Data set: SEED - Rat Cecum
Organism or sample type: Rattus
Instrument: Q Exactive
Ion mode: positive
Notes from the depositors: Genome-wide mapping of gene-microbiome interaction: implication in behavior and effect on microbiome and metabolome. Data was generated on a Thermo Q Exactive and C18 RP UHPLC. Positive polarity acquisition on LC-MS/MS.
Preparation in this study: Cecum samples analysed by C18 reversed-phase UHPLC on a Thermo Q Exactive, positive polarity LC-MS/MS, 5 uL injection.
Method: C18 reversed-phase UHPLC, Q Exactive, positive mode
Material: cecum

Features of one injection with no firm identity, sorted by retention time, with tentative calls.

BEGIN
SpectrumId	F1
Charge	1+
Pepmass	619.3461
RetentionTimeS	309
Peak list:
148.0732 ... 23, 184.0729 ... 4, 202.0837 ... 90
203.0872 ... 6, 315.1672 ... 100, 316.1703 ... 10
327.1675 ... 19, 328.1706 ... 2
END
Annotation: [M+Na]+ of C33H48N4O6, probably Stercobilinogen, CCC1C(=O)NC(Cc2[nH]c(Cc3[nH]c(CC4NC(=O)C(C)C4CC)c(C)c3CCC(=O)O)c(CCC(=O)O)c2C)C1C. Confidence 0.77.
Assigned peaks: 327.1675 C17H24N2NaO3+; 202.0837 C10H13NNaO2+; 148.0732 C7H11NNaO+
Structure candidates for C33H48N4O6 [M+Na]+, most likely first: Stercobilinogen, CCC1C(=O)NC(Cc2[nH]c(Cc3[nH]c(CC4NC(=O)C(C)C4CC)c(C)c3CCC(=O)O)c(CCC(=O)O)c2C)C1C: 0.77; other: 0.23

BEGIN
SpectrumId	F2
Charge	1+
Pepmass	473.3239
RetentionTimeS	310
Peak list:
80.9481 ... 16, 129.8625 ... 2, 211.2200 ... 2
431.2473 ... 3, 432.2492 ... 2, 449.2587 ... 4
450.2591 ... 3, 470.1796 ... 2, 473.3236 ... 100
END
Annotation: Tentative composition C29H45O5+. This scan alone may not settle the call.

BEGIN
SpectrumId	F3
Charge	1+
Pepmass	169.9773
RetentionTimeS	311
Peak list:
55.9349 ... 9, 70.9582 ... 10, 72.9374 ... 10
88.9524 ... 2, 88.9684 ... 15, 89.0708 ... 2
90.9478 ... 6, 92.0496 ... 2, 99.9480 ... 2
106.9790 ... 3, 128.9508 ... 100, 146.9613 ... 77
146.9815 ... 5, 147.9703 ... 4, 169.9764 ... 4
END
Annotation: Likely inorganic or metal-containing ion. Confidence 0.80.

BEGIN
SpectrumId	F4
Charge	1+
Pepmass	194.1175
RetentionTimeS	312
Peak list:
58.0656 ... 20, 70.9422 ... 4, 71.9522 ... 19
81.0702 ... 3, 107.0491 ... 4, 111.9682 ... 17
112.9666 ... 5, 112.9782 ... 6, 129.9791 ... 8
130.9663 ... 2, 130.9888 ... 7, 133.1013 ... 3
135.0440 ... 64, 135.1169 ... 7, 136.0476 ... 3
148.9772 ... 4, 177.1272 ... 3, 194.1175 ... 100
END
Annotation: Likely formula C11H16NO2 ([M]+, ion C11H16NO2+). Confidence 0.80.
Assigned peaks: 194.1175 C11H16NO2+ precursor; 135.1169 C10H15+ (CHNO2 lost); 135.0440 C8H7O2+ (C3H9N lost); 133.1013 C10H13+ (CH3NO2 lost); 107.0491 C7H7O+ (C4H9NO lost); 81.0702 C6H9+; 58.0656 C3H8N+
Structure candidates for C11H16NO2 [M]+, most likely first: (4-carboxyphenyl)methyl-trimethylazanium, C[N+](C)(C)Cc1ccc(C(=O)O)cc1: 0.48; (3-carboxyphenyl)methyl-trimethylazanium, C[N+](C)(C)Cc1cccc(C(=O)O)c1: 0.03; other: 0.49

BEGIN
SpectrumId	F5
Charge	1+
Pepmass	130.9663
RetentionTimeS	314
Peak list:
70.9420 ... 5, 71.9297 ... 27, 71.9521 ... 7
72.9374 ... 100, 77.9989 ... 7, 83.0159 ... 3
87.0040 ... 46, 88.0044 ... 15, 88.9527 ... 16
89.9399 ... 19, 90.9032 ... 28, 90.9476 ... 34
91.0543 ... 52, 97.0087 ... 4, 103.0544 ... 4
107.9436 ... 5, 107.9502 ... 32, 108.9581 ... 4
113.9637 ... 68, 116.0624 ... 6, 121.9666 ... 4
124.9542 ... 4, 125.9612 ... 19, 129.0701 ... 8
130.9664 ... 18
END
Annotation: Likely inorganic or metal-containing ion. Confidence 0.80.

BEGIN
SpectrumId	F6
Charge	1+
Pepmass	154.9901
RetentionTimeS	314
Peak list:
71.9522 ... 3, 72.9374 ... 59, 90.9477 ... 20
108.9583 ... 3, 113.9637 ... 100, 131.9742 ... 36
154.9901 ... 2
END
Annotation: Likely inorganic or metal-containing ion. Confidence 0.80.

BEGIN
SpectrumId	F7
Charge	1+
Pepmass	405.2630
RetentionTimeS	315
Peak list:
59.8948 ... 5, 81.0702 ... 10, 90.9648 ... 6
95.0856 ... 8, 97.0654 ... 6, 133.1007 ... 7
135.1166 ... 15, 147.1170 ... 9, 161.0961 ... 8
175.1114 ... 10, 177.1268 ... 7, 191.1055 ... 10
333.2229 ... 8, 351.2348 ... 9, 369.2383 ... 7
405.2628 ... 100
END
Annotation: Tentative composition C24H37O5+. Confidence 0.87.
Assigned peaks: 405.2628 C24H37O5+ precursor; 177.1268 C12H17O+; 175.1114 C12H15O+; 161.0961 C11H13O+; 147.1170 C11H15+; 135.1166 C10H15+; 133.1007 C10H13+; 97.0654 C6H9O+; 95.0856 C7H11+; 81.0702 C6H9+
Structure candidates for C24H36O5 [M+H]+, most likely first: 2beta,3beta-Dihydroxy-6-oxo-5alpha-chol-7-en-24-oic acid, CC(CCC(=O)O)C1CCC2C3=CC(=O)C4CC(O)C(O)CC4(C)C3CCC21C: 0.10; 7alpha,12alpha-dihydroxy-3-oxochol-4-en-24-oate, CC(CCC(=O)O)C1CCC2C3C(O)CC4=CC(=O)CCC4(C)C3CC(O)C12C: 0.07; CC(CCC(=O)O)C1CCC2C3CCC4CC(=O)C(O)=CC4(C)C3CC(O)C12C: 0.05; 6beta,12alpha-Dihydroxy-3-oxochol-4-en-24-oic Acid, CC(CCC(=O)O)C1CCC2C3CC(O)C4=CC(=O)CCC4(C)C3CC(O)C12C: 0.05; 6,7-diketolithocholic acid, CC(CCC(=O)O)C1CCC2C3C(=O)C(=O)C4CC(O)CCC4(C)C3CCC12C: 0.04; other: 0.69

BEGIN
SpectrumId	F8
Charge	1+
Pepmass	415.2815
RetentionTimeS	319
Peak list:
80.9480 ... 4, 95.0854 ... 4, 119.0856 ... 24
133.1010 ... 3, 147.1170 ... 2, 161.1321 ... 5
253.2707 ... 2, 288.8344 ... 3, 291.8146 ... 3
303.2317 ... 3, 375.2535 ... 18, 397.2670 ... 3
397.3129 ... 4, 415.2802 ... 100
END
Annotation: Tentative composition C24H40NaO4+. Confidence 0.71.
Assigned peaks: 415.2802 C24H40NaO4+ precursor; 303.2317 C20H31O2+; 161.1321 C12H17+; 147.1170 C11H15+; 133.1010 C10H13+; 119.0856 C9H11+; 95.0854 C7H11+
Structure candidates for C24H40O4 [M+Na]+, most likely first: ChenoDeoxyCholic acid, CC(CCC(=O)O)C1CCC2C3C(O)CC4CC(O)CCC4(C)C3CCC12C: 0.34; Hyodeoxycholic acid, CC(CCC(=O)O)C1CCC2C3CC(O)C4CC(O)CCC4(C)C3CCC12C: 0.03; other: 0.63

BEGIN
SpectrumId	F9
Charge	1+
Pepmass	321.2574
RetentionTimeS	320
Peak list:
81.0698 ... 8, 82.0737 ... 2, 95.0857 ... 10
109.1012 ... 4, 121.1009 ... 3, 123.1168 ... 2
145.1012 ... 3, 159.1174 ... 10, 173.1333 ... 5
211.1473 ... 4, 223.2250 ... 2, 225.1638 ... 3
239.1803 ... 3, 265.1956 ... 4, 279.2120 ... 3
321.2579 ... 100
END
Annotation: Tentative composition C24H33+. Confidence 0.76.
Assigned peaks: 321.2579 C24H33+ precursor; 265.1956 C20H25+ (C4H8 lost); 239.1803 C18H23+ (C6H10 lost); 225.1638 C17H21+ (C7H12 lost); 211.1473 C16H19+; 173.1333 C13H17+; 159.1174 C12H15+; 145.1012 C11H13+; 123.1168 C9H15+; 121.1009 C9H13+; 109.1012 C8H13+; 95.0857 C7H11+; 81.0698 C6H9+
Structure candidates for C24H36O2 [M+H-2H2O]+, most likely first: CC12CCC(O)CC1=CC(O)C1C2CCC2(C)C(C3=CCCC3)CCC12: 0.46; CC12CCC(C3=CCCC3)CC1=CC(O)C1C2CCC2(C)C(O)CCC12: 0.03; other: 0.51

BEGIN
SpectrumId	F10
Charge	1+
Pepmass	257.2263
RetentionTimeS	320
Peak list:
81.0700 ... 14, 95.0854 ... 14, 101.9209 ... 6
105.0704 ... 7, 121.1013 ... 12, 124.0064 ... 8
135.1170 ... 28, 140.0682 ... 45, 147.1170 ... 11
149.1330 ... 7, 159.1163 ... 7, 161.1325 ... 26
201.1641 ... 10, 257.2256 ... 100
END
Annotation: Composition C19H29+; not identified further. Confidence 1.00.
Assigned peaks: 257.2256 C19H29+ precursor; 201.1641 C15H21+ (C4H8 lost); 161.1325 C12H17+ (C7H12 lost); 159.1163 C12H15+ (C7H14 lost); 149.1330 C11H17+; 147.1170 C11H15+; 135.1170 C10H15+; 121.1013 C9H13+; 105.0704 C8H9+; 95.0854 C7H11+; 81.0700 C6H9+
Structure candidates, most likely first: Androstane-3,17-diol, CC12CCC3C(CCC4CC(O)CCC43C)C1CCC2O as [M+H-2H2O]+: 0.30; Androstenol, CC12C=CCC1C1CCC3CC(O)CCC3(C)C1CC2 as [M+H-H2O]+: 0.11; CC12CCCC=C1CCC1C2CCC2(C)C(O)CCC12 as [M+H-H2O]+: 0.09; CC12CCCCC1=CCC1C2=CCC2(C)CCCC12 as [M+H]+: 0.04; other: 0.46

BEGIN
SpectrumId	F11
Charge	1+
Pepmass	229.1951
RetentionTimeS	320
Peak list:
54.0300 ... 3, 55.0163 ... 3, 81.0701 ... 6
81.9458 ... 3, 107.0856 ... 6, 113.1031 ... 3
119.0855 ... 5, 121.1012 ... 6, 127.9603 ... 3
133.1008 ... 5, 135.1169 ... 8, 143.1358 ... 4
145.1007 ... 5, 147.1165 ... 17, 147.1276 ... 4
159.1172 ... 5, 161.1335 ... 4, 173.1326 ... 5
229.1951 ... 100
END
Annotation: Tentative composition C17H25+. Confidence 0.85.
Assigned peaks: 229.1951 C17H25+ precursor; 173.1326 C13H17+ (C4H8 lost); 159.1172 C12H15+ (C5H10 lost); 147.1165 C11H15+ (C6H10 lost); 145.1007 C11H13+ (C6H12 lost); 135.1169 C10H15+ (C7H10 lost); 133.1008 C10H13+ (C7H12 lost); 121.1012 C9H13+; 119.0855 C9H11+; 107.0856 C8H11+; 81.0701 C6H9+

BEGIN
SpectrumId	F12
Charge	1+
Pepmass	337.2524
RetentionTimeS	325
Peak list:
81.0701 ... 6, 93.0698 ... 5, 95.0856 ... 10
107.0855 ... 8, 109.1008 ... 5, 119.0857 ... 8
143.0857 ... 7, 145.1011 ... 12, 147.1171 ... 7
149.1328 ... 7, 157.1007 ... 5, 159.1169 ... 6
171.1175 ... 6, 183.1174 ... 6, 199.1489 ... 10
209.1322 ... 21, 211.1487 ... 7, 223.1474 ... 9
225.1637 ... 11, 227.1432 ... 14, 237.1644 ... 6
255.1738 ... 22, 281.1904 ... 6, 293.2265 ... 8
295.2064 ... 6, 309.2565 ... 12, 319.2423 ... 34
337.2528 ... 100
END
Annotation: Tentative composition C24H33O+. This scan alone may not settle the call. Confidence 0.89.
Assigned peaks: 337.2528 C24H33O+ precursor; 319.2423 C24H31+ (H2O lost); 295.2064 C21H27O+ (C3H6 lost); 293.2265 C22H29+ (C2H4O lost); 281.1904 C20H25O+ (C4H8 lost); 255.1738 C18H23O+ (C6H10 lost); 237.1644 C18H21+; 227.1432 C16H19O+; 225.1637 C17H21+; 223.1474 C17H19+; 211.1487 C16H19+; 209.1322 C16H17+; 199.1489 C15H19+; 183.1174 C14H15+; 171.1175 C13H15+; 159.1169 C12H15+; 157.1007 C12H13+; 149.1328 C11H17+; 147.1171 C11H15+; 145.1011 C11H13+; 143.0857 C11H11+; 119.0857 C9H11+; 109.1008 C8H13+; 107.0855 C8H11+; 95.0856 C7H11+; 93.0698 C7H9+; 81.0701 C6H9+

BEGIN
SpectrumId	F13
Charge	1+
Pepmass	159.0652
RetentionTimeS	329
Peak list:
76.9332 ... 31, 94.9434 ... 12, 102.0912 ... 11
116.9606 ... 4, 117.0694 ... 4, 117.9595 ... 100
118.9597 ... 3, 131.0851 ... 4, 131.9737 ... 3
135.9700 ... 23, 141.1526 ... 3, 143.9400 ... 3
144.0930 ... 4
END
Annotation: Likely inorganic or metal-containing ion. Confidence 0.80.

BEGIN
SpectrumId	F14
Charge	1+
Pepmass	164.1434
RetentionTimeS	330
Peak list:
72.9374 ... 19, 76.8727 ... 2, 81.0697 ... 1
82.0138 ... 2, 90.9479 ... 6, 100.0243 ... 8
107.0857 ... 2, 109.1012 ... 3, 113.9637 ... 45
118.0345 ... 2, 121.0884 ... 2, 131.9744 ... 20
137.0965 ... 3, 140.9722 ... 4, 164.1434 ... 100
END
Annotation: Composition C11H18N+; not identified further. Another ion of the same compound would help confirm this.

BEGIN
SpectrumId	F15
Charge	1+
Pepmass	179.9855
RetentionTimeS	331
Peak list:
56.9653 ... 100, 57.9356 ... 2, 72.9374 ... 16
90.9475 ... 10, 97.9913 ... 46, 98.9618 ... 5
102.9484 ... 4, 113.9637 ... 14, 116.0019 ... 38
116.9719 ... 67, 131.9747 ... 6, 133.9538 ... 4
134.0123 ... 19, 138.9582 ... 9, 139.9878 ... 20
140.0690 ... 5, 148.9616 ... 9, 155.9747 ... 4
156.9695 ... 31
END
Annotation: Likely inorganic or metal-containing ion. Confidence 0.80.
